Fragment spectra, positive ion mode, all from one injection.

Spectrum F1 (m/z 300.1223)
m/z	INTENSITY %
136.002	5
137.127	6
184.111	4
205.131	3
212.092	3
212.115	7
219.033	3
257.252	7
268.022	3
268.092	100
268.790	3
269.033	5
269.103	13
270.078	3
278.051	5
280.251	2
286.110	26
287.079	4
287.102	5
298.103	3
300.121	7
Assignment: Ion formula C17H18NO4+; adduct and structure open. A better scan would help confirm this. Some main peaks are unassigned, so the spectrum may be mixed. Observed at 4.6 min.

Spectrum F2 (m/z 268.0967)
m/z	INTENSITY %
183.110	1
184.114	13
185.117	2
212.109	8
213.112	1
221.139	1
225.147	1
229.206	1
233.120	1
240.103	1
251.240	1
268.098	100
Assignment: Ion formula C16H14NO3+; adduct and structure open. A better scan would help confirm this. Observed at 5.0 min.
Ranked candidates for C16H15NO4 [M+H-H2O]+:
- 0.30 Coumarin 343, O=C(O)c1cc2cc3c4c(c2oc1=O)CCCN4CCC3
- 0.70 other
Assigned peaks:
- 184.114 = C13H14N+
- 212.109 = C14H14NO+
- 240.103 = C15H14NO2+
- 268.098 = C16H14NO3+ (precursor)

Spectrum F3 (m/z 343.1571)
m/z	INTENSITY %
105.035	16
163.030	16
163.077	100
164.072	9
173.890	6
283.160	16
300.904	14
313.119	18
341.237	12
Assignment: Likely Di(propylene glycol) dibenzoate, CC(COCC(C)OC(=O)c1ccccc1)OC(=O)c1ccccc1 (C20H22O5, [M+H]+). A better scan would help confirm this. Observed at 9.8 min.
Ranked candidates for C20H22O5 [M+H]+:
- 0.70 Di(propylene glycol) dibenzoate, CC(COCC(C)OC(=O)c1ccccc1)OC(=O)c1ccccc1
- 0.09 3-(3-benzoyloxypropoxy)propyl benzoate, O=C(OCCCOCCCOC(=O)c1ccccc1)c1ccccc1
- 0.07 2-(2-benzoyloxypropoxy)propyl benzoate, CC(COC(=O)c1ccccc1)OCC(C)OC(=O)c1ccccc1
- 0.14 other
Assigned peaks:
- 105.035 = C7H5O+ benzoyl
- 163.077 = C10H11O2+

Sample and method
Mass spectrometer: maXis
Study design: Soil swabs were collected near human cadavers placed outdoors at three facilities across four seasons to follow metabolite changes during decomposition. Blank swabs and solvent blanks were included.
Run type: pooled QC
Method: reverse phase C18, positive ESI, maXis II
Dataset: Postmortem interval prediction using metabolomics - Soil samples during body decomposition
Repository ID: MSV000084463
